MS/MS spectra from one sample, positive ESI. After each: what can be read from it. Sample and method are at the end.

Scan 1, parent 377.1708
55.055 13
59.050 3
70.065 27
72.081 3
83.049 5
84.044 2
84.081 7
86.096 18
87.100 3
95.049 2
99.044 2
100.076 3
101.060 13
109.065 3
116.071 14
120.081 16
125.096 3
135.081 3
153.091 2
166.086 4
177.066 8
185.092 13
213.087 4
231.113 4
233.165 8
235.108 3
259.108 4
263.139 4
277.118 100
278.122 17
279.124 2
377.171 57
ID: Tentative formulas, best first: C19H25N2O6+ (94% of fragment height). If right, neutral C19H24N2O6, [M+H]+. If C19H25N2O6+: fragment formulas: 277.118 C14H17N2O4+, 233.165 C14H21N2O+, 231.113 C13H15N2O2+, 213.087 C9H13N2O4+, 185.092 C8H13N2O3+, 177.066 C9H9N2O2+, 166.086 C9H12NO2+, 120.081 C8H10N+, 116.071 C5H10NO2+, 101.060 C5H9O2+, 86.096 C5H12N+, 84.081 C5H10N+, 83.049 C5H7O+, 70.065 C4H8N+, 55.055 C4H7+. It comes off at 2.6 min.

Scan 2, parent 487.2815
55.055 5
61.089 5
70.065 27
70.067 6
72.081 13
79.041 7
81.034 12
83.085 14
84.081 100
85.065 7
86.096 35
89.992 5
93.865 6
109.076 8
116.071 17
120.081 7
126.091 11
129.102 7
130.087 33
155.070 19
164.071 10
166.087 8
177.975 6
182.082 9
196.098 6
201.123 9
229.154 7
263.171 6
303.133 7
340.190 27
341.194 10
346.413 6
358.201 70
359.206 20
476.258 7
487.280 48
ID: Small ions: 166.087 C9H12NO2+, 155.070 C8H11O3+, 130.087 C6H12NO2+, 129.102 C6H13N2O+, 126.091 C7H12NO+, 120.081 C8H10N+, 116.071 C5H10NO2+, 109.076 C6H9N2+, 86.096 C5H12N+, 85.065 C5H9O+, 84.081 C5H10N+, 83.085 C6H11+, 81.034 C5H5O+, 72.081 C4H10N+, 70.065 C4H8N+, 55.055 C4H7+. Often a marker: 86.096 (leucine or isoleucine immonium), 84.081 (lysine or pipecolate immonium), 70.065 (proline immonium); isomers are possible. It comes off at 2.7 min.

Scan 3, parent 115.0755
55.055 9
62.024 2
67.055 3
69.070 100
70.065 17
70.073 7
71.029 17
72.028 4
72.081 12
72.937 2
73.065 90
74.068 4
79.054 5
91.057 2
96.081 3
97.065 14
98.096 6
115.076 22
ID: Neutral losses: H2O to 97.065, C2H2O to 73.065, CH2O2 to 69.070. Small ions: 97.065 C6H9O+, 73.065 C4H9O+, 70.065 C4H8N+, 69.070 C5H9+, 55.055 C4H7+. Often a marker: 70.065 (proline immonium); isomers are possible. It comes off at 2.8 min.

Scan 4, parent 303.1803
69.070 14 C5H9+
73.065 17 C4H9O+
81.070 4
93.070 4 C7H9+
95.086 4
97.065 12 C6H9O+
99.044 4 C5H7O2+
105.070 4 C8H9+ (loss of C7H18O6)
107.086 5 C8H11+ (loss of C7H16O6)
115.075 100 C6H11O2+ (loss of C9H16O4)
116.079 7
119.086 41 C9H11+ (loss of C6H16O6)
120.089 4
121.101 7 C9H13+ (loss of C6H14O6)
126.092 3
127.076 5 C7H11O2+ (loss of C8H16O4)
133.101 4
145.101 4
159.117 71 C12H15+ (loss of C3H12O6)
160.120 10
161.132 7 C12H17+ (loss of C3H10O6)
163.112 10 C11H15O+ (loss of C4H12O5)
173.107 4
175.148 6 C13H19+ (loss of C2H8O6)
180.102 22
185.133 4
189.128 5 C13H17O+ (loss of C2H10O5)
203.143 100 C14H19O+ (loss of CH8O5)
204.147 16
221.154 18 C14H21O2+ (loss of CH6O4)
222.157 4
231.138 13 C15H19O2+ (loss of H8O4)
249.148 8 C15H21O3+ (loss of 3 H2O)
257.128 4
263.103 5
267.159 5 C15H23O4+ (loss of 2 H2O)
ID: Likely formula C15H26O6 ([M+H]+, ion C15H27O6+). Estimated probability 0.75. It comes off at 2.8 min.

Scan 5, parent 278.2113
58.066 11 C3H8N+
70.065 1
79.054 1
86.060 3 C4H8NO+ (loss of C13H20O)
86.096 1
91.054 49 C7H7+ (loss of C10H21NO2)
92.058 3
95.086 1
98.060 4 C5H8NO+ (loss of C12H20O)
109.065 1
119.086 2
120.081 1
125.096 1
126.055 2 C6H8NO2+ (loss of C11H20)
133.101 1
186.149 22 C10H20NO2+ (loss of C7H8)
187.153 2
197.118 4
207.101 1
215.127 2
225.112 1
243.123 1
243.138 1
261.111 1
261.148 2
278.211 100 precursor
ID: Likely formula C17H28NO2 ([M]+, ion C17H28NO2+). Likely class: Benzene and substituted derivatives. Estimated probability 0.86. It comes off at 2.9 min.
Candidates for C17H28NO2 [M]+, with the chance of each: C[N+](C)(CCCCCCCC(=O)O)Cc1ccccc1 (in silico) 0.24; none of these 0.76

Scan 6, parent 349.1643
81.070 5 C6H9+
93.070 5 C7H9+
95.085 5 C7H11+
99.044 6 C5H7O2+
105.070 5 C8H9+
107.086 18 C8H11+
109.065 5 C7H9O+
121.065 16 C8H9O+
121.101 7 C9H13+
126.092 9
131.086 9 C10H11+
149.096 61 C10H13O+
150.100 6
151.075 8 C9H11O2+ (loss of C10H14O4)
167.107 21 C10H15O2+ (loss of C9H10O4)
171.080 9 C12H11O+ (loss of C7H14O5)
177.091 19 C11H13O2+ (loss of C8H12O4)
180.102 74
195.102 42 C11H15O3+ (loss of C8H10O3)
196.105 7
199.112 31 C14H15O+ (loss of C5H10O5)
200.116 6
211.112 6 C15H15O+ (loss of C4H10O5)
213.128 5 C15H17O+ (loss of C4H8O5)
223.112 28 C16H15O+ (loss of C3H10O5)
225.127 20 C16H17O+ (loss of C3H8O5)
241.122 15 C16H17O2+ (loss of C3H8O4)
249.127 25 C18H17O+ (loss of CH8O5)
250.131 5
259.133 100 C16H19O3+ (loss of C3H6O3)
260.136 21
267.138 43 C18H19O2+ (loss of CH6O4)
268.141 9
285.148 34 C18H21O3+ (loss of CH2O2 + H2O)
286.152 9
349.161 7 precursor
ID: Likely formula C19H24O6 ([M+H]+, ion C19H25O6+). Estimated probability 0.71. It comes off at 3.0 min.

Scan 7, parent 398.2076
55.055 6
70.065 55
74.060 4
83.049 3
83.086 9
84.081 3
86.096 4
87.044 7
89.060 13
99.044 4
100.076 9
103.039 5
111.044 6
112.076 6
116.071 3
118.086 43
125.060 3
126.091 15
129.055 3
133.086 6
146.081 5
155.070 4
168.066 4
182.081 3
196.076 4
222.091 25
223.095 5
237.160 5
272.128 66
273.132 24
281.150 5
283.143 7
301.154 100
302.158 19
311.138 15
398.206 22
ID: Tentative formulas, best first: C22H28N3O4+ (86% of fragment height). If right, neutral C22H27N3O4, [M+H]+. If C22H28N3O4+: fragments: 311.138 C18H19N2O3+, 301.154 C17H21N2O3+, 283.143 C17H19N2O2+, 281.150 C14H21N2O4+, 272.128 C16H18NO3+, 237.160 C13H21N2O2+, 222.091 C15H12NO+, 196.076 C13H10NO+, 168.066 C8H10NO3+, 146.081 C6H12NO3+, 126.091 C7H12NO+, 118.086 C5H12NO2+, 112.076 C6H10NO+, 111.044 C6H7O2+, 103.039 C4H7O3+, 100.076 C5H10NO+, 87.044 C4H7O2+, 83.086 C6H11+, 74.060 C3H8NO+, 70.065 C4H8N+, 55.055 C4H7+. It comes off at 3.0 min.

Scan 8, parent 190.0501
105.070 3
105.963 2
109.101 2
128.019 3
131.086 4
133.101 12
144.045 3
145.101 3
162.055 100 C9H8NO2+ (loss of CO)
163.058 10
167.977 3
173.133 3
190.050 87 precursor
ID: [M+H]+ of C10H7NO3; best candidate, uncertain: Kynurenic acid, O=C(O)c1cc(=O)c2ccccc2[nH]1. Likely class: Quinolines and derivatives. Estimated probability 0.51. It comes off at 3.0 min.
Candidates for C10H7NO3 [M+H]+, with the chance of each: Kynurenic acid, O=C(O)c1cc(=O)c2ccccc2[nH]1 0.51; 8-hydroxy-2-quinolinecarboxylic acid, O=C(O)c1ccc2cccc(O)c2n1 0.07; none of these 0.42

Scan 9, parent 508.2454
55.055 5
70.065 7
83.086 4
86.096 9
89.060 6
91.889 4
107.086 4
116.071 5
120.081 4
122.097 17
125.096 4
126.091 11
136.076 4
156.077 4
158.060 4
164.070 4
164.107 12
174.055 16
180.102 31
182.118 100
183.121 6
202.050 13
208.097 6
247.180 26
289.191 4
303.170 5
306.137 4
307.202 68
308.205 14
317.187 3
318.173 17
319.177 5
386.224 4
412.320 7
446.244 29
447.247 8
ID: Tentative formulas, best first: C23H39N3NaO6S+ (91% of fragment height). Small ions: 164.107 C10H14NO+, 126.091 C7H12NO+, 122.097 C8H12N+, 89.060 C4H9O2+, 86.096 C5H12N+, 70.065 C4H8N+. It comes off at 3.0 min.

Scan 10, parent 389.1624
136.040 8 C7H6NO2+
149.023 10 C8H5O3+
178.086 100 C10H12NO2+
179.071 3
179.090 10
180.102 6 C10H14NO2+
181.105 3
207.113 2
283.096 3
371.152 10 C21H24ClN2O2+ (loss of H2O)
372.156 3
373.149 3
389.162 11 precursor
ID: Likely formula C21H25ClN2O3 ([M+H]+, ion C21H26ClN2O3+). Estimated probability 0.79. It comes off at 3.0 min.

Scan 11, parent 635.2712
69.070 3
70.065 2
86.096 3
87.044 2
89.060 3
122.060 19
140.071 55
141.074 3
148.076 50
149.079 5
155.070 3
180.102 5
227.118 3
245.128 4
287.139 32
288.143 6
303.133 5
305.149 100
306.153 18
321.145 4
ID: Small ions: 140.071 C7H10NO2+, 122.060 C7H8NO+. It comes off at 3.1 min.

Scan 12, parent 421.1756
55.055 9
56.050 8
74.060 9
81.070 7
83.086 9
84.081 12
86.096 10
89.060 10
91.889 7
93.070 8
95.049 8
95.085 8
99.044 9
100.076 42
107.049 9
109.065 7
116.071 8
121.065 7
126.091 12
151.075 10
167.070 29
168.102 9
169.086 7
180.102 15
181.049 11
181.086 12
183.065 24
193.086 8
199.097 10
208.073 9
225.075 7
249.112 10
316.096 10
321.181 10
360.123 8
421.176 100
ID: Tentative formulas, best first: C24H25N2O5+ (91% of fragment height). If right, neutral C24H24N2O5, [M+H]+. If C24H25N2O5+: main product ions: 360.123 C22H18NO4+, 249.112 C14H17O4+, 225.075 C11H13O5+, 199.097 C10H15O4+, 193.086 C11H13O3+, 183.065 C9H11O4+, 181.086 C10H13O3+, 181.049 C9H9O4+, 180.102 C10H14NO2+, 169.086 C9H13O3+, 168.102 C9H14NO2+, 167.070 C9H11O3+, 151.075 C9H11O2+, 126.091 C7H12NO+, 121.065 C8H9O+, 116.071 C5H10NO2+, 109.065 C7H9O+, 107.049 C7H7O+, 100.076 C5H10NO+, 99.044 C5H7O2+, 95.085 C7H11+, 95.049 C6H7O+, 93.070 C7H9+, 86.096 C5H12N+, 84.081 C5H10N+, 83.086 C6H11+, 81.070 C6H9+, 74.060 C3H8NO+, 56.050 C3H6N+, 55.055 C4H7+. It comes off at 3.1 min.

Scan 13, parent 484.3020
55.055 6 C4H7+
67.054 5 C5H7+
70.065 5 C4H8N+
79.054 5 C6H7+
81.034 5 C5H5O+
81.070 8 C6H9+
83.049 5 C5H7O+
83.086 6 C6H11+
86.096 6 C5H12N+
87.044 9 C4H7O2+
89.060 53
91.888 5
95.049 8 C6H7O+
95.060 12 C5H7N2+
95.085 7 C7H11+
97.065 5 C6H9O+
97.101 5 C7H13+
107.086 5 C8H11+
109.102 5 C8H13+
110.071 100 C5H8N3+
111.044 7 C6H7O2+
111.075 7
112.087 10 C5H10N3+
126.092 7 C7H12NO+
133.086 21
137.060 6 C8H9O2+
156.077 52 C6H10N3O2+
157.080 5
180.102 11 C10H14NO2+
340.191 6 C21H26NO3+ (loss of C3H16N2O4)
343.166 10
358.201 5 C21H28NO4+ (loss of C3H14N2O3)
420.284 5
438.297 20 C23H40N3O5+ (loss of CH2O2)
442.258 5
484.301 95 precursor
ID: Likely formula C24H41N3O7 ([M+H]+, ion C24H42N3O7+). Likely class: Carboxylic acids and derivatives. A better scan would help confirm this. Estimated probability 0.77. It comes off at 3.1 min.

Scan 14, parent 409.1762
56.050 15 C3H6N+
58.066 3
68.050 7 C4H6N+
70.065 4 C4H8N+
74.060 4 C3H8NO+
81.070 3
82.065 6 C5H8N+
83.073 3
84.081 6 C5H10N+
86.060 8 C4H8NO+
86.096 6 C5H12N+
93.070 3
100.076 83 C5H10NO+
101.079 3
109.065 4
109.101 4
116.071 5 C5H10NO2+
125.096 3
137.060 9 C8H9O2+
166.086 25 C9H12NO2+
167.090 3
184.076 4
192.102 12 C11H14NO2+
199.063 12 C12H9NO2+•
200.071 11 C12H10NO2+
210.092 15 C14H12NO+ (loss of C9H13NO4)
210.113 100 C11H16NO3+ (loss of C12H9NO2)
211.116 11
212.071 13 C13H10NO2+ (loss of C10H15NO3)
213.074 4
226.086 4 C14H12NO2+ (loss of C9H13NO3)
238.086 47 C15H12NO2+ (loss of C8H13NO3)
239.090 8
299.139 4 C17H19N2O3+ (loss of C6H6O2)
300.143 3
409.176 57 precursor
ID: Likely formula C23H24N2O5 ([M+H]+, ion C23H25N2O5+). Likely class: Indoles and derivatives. Estimated probability 0.72. It comes off at 3.1 min.
Candidates for C23H24N2O5 [M+H]+, with the chance of each: Oc1ccccc1OCCNCC(O)COc1cccc2[nH]c3cccc(O)c3c12 (in silico) 0.05; Oc1cc(OCC(O)CNCCOc2ccccc2O)c2c(c1)[nH]c1ccccc12 (in silico) 0.04; Oc1ccccc1OCCNCC(O)COc1cccc2[nH]c3c(O)cccc3c12 (in silico) 0.04; Oc1ccccc1OCCNCC(O)COc1c(O)ccc2[nH]c3ccccc3c12 (in silico) 0.04; none of these 0.83

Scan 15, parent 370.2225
93.070 3
95.085 2
101.060 2
119.086 2
121.101 2
123.081 3
165.071 3
211.148 2
213.128 10
229.159 3
231.138 2
253.159 6 C18H21O+ (loss of CH11NO5)
271.169 46 C18H23O2+ (loss of CH9NO4)
272.173 10
289.180 100 C18H25O3+ (loss of CH7NO3)
290.183 23
317.175 7 C19H25O4+ (loss of 2 H2O + NH3)
335.185 11 C19H27O5+ (loss of H2O + NH3)
336.189 3
353.195 4
370.223 4 precursor
ID: Best ion formula, uncertain: C19H32NO6+. Estimated probability 0.89. It comes off at 3.2 min.

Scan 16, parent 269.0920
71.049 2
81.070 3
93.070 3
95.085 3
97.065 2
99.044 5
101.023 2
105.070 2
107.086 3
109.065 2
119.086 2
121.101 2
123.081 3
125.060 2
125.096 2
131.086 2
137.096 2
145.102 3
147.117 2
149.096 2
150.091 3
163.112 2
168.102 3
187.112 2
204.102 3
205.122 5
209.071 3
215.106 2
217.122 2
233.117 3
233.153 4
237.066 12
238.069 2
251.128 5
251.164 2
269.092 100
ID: Ion formula C15H13N2O3+; adduct and structure open. A better scan would help confirm this. It comes off at 3.2 min.

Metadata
Source: Homo sapiens
Mass spectrometer: Q Exactive
Sample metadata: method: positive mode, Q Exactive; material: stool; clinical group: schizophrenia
Dataset: Schizophrenia and aging study
Tags: Metabolomics, Stool, LC/MS
